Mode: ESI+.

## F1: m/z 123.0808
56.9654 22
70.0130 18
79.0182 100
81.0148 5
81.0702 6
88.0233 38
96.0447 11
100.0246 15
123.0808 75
C8H11O+; most likely C8H10O as [M+H]+. No structure assigned. Eluted at 144 s.

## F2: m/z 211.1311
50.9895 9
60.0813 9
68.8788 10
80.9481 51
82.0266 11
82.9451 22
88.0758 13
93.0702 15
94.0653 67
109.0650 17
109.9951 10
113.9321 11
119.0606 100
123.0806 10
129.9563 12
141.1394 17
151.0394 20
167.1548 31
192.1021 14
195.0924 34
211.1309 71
Ion formula probably C10H20NaO3+. A better scan would help confirm this. Some main peaks are unassigned, so the spectrum may be mixed. Eluted at 148 s.

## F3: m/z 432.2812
87.0444 6 C4H7O2+
89.0599 100 C4H9O2+ (piece *CCOCCO)
90.0634 4
133.0863 56 C6H13O3+ (piece *CCOCCOCCO)
177.1125 18 C8H17O4+ (piece *CCOCCOCCOCCO)
415.2549 8 C18H39O10+
[M+NH4]+ of C18H38O10, probably Nonaethylene glycol, OCCOCCOCCOCCOCCOCCOCCOCCOCCO. Class: Organooxygen compounds. Confidence 0.87. Eluted at 149 s.
Ranked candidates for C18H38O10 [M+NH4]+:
Nonaethylene glycol, OCCOCCOCCOCCOCCOCCOCCOCCOCCO (0.87)
other (0.13)

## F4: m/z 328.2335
59.0497 19 C3H7O+
70.0414 4
89.0599 100 C4H9O2+
90.0632 4
90.9767 6
103.0755 11 C5H11O2+
116.1073 14
123.1173 9 C9H15+
133.0863 59 C6H13O3+
147.1019 11 C7H15O3+
177.1125 11 C8H17O4+
209.1158 5
250.8643 5
253.1671 6
303.0129 5
305.8282 5
311.2067 24 C14H31O7+
312.2101 6
Tentatively COCCOCCOCCOCCOCCOCCOC (C14H30O7, [M+NH4]+). Class: Organooxygen compounds. Confidence 0.59. Eluted at 151 s.
Ranked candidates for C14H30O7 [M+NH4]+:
COCCOCCOCCOCCOCCOCCOC (0.59)
other (0.41)

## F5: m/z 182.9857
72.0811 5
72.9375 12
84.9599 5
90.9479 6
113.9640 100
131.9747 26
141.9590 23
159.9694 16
Reads as inorganic or metal-containing ion. Confidence 0.80. Eluted at 152 s.

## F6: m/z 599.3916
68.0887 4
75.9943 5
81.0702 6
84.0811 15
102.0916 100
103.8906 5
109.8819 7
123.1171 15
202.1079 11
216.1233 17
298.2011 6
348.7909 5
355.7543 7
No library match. Candidate ion formulas, none certain: C31H55N2O9+, score 0.51. If C31H55N2O9+: fragment formulas: 298.2011 C16H28NO4+, 216.1233 C10H18NO4+, 202.1079 C9H16NO4+, 123.1171 C9H15+, 102.0916 C5H12NO+, 84.0811 C5H10N+, 81.0702 C6H9+. Eluted at 152 s.

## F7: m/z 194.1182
58.0657 16 C3H8N+
85.9456 3
89.0598 8
93.0701 2 C7H9+
102.1408 2
105.0338 3 C7H5O+
107.0494 2 C7H7O+
107.0856 2 C8H11+
113.9401 2
119.9508 2
130.0173 6
131.9512 5
133.0860 3
133.1293 2
135.0445 44 C8H7O2+
135.1172 3 C10H15+
138.0664 3
147.1170 2
149.9619 5
155.9199 2
172.9776 5
194.1182 100 precursor
Ion formula probably C11H16NO2+. Confidence 0.62. Eluted at 155 s.
Ranked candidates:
(3-carboxyphenyl)methyl-trimethylazanium, C[N+](C)(C)Cc1cccc(C(=O)O)c1 as [M]+ (0.34)
(4-carboxyphenyl)methyl-trimethylazanium, C[N+](C)(C)Cc1ccc(C(=O)O)cc1 as [M]+ (0.12)
1,3-Benzodioxolylbutanamine, CCC(N)Cc1ccc2c(c1)OCO2 as [M+H]+ (0.05)
other (0.49)

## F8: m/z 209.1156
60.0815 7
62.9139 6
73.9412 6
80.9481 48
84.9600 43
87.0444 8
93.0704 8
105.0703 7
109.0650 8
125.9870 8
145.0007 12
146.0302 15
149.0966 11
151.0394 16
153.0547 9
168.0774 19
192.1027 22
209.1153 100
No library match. No confident formula. Fragments with one fitting formula: 168.0774 C7H10N3O2+, 153.0547 C8H9O3+, 109.0650 C7H9O+, 87.0444 C4H7O2+, 60.0815 C3H10N+. Eluted at 155 s.

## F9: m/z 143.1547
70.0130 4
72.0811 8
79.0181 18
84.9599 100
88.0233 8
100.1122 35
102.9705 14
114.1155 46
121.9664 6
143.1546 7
C8H19N2+; most likely C8H18N2 as [M+H]+. No structure assigned. Some main peaks are unassigned, so the spectrum may be mixed. Eluted at 156 s.

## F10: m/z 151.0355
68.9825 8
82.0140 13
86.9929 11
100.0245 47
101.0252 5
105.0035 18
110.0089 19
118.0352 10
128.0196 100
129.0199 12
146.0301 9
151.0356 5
Reads as magnesium adduct ion (MgC5H7N2O2+). Confidence 0.79. Eluted at 162 s.

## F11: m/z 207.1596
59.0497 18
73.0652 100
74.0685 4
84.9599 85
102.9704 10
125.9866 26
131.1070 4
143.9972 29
C10H23O4+; most likely C10H22O4 as [M+H]+. No structure assigned. Some main peaks are unassigned, so the spectrum may be mixed. Eluted at 163 s.

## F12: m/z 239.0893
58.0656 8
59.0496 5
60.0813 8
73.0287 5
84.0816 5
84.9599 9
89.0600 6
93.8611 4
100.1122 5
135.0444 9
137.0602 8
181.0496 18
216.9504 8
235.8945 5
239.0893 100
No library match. No confident formula. Fragments with one fitting formula: 89.0600 C4H9O2+, 84.0816 C5H10N+, 73.0287 C3H5O2+, 60.0813 C3H10N+, 59.0496 C3H7O+, 58.0656 C3H8N+. Eluted at 164 s.

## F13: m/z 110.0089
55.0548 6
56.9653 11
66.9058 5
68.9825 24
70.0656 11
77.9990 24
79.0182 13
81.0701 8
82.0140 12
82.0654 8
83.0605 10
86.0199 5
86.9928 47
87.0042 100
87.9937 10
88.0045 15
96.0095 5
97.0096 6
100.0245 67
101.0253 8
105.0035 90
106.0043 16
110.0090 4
Reads as magnesium adduct ion (MgC3H4NO2+). Confidence 0.96. Eluted at 167 s.

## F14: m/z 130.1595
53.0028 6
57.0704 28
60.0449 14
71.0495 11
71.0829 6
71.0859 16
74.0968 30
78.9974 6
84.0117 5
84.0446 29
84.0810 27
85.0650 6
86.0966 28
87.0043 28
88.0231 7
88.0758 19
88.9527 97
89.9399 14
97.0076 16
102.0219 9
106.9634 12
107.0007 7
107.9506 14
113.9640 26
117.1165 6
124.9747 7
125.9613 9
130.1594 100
Ion formula probably C8H20N+. A better scan would help confirm this. Eluted at 168 s.

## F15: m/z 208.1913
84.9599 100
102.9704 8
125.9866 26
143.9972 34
Ion formula probably C10H26NO3+. This spectrum alone may not be enough to confirm it. Some main peaks are unassigned, so the spectrum may be mixed. Eluted at 171 s.

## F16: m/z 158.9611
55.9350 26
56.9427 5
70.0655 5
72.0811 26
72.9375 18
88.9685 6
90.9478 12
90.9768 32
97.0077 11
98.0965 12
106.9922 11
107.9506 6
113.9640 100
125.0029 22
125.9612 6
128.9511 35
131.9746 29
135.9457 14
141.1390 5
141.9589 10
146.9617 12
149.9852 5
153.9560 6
Reads as inorganic or metal-containing ion. Confidence 0.80. Eluted at 172 s.

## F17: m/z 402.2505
90.9768 16
122.0715 76 C6H8N3+
122.9910 7
150.1026 10 C8H12N3+
204.0988 8
260.2118 7 C16H26N3+
277.0644 7
319.1459 6
402.2502 100 precursor
C21H32N5O3+; most likely C21H31N5O3 as [M+H]+. No structure assigned. Class: Diazinanes. Confidence 0.83. Eluted at 174 s.
Ranked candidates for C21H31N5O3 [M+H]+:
6-hydroxy buspirone, O=C1CC2(CCCC2)C(O)C(=O)N1CCCCN1CCN(c2ncccn2)CC1 (0.48)
O=C1CC2(CCC(O)C2)CC(=O)N1CCCCN1CCN(c2ncccn2)CC1 (0.13)
O=C1CC2(CCCC2)CC(=O)N1CCCC[N+]1([O-])CCN(c2ncccn2)CC1 (0.03)
other (0.36)

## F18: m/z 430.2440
59.0497 8 C3H7O+
81.0702 8 C6H9+
84.0810 5 C5H10N+
87.0442 5 C4H7O2+
89.0599 32 C4H9O2+
90.9767 19
91.8910 5
102.0915 7 C5H12NO+
103.0755 7 C5H11O2+
115.0392 15 C5H7O3+
123.1171 26 C9H15+
133.0863 18 C6H13O3+
147.1018 6 C7H15O3+
158.9641 9
159.0654 25 C7H11O4+
177.1130 5 C8H17O4+
216.1233 100 C10H18NO4+
217.1271 14
226.9519 11
430.2437 20 precursor
Tentatively COC(=O)CCC(=O)OCCN1C(C)(C)CC(OC(=O)CCC(=O)OC)CC1(C)C (C21H35NO8, [M+H]+). Confidence 0.66. Eluted at 175 s.
Ranked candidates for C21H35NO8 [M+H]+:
COC(=O)CCC(=O)OCCN1C(C)(C)CC(OC(=O)CCC(=O)OC)CC1(C)C (0.66)
other (0.34)

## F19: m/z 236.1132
57.0340 9 C3H5O+
86.0966 16
117.0547 4 C5H9O3+
126.1281 12
159.0654 100 C7H11O4+
160.0688 10
[M+NH4]+ of C9H14O6, probably triacetin, CC(=O)OCC(COC(C)=O)OC(C)=O. Confidence 0.82. Eluted at 175 s.
Ranked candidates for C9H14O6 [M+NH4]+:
triacetin, CC(=O)OCC(COC(C)=O)OC(C)=O (0.82)
other (0.18)

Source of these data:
Source: Homo sapiens
Mass spectrometer: Q Exactive
Material: serum
Data set: U19 T1000 Serum Untargeted Metabolomics
Tags: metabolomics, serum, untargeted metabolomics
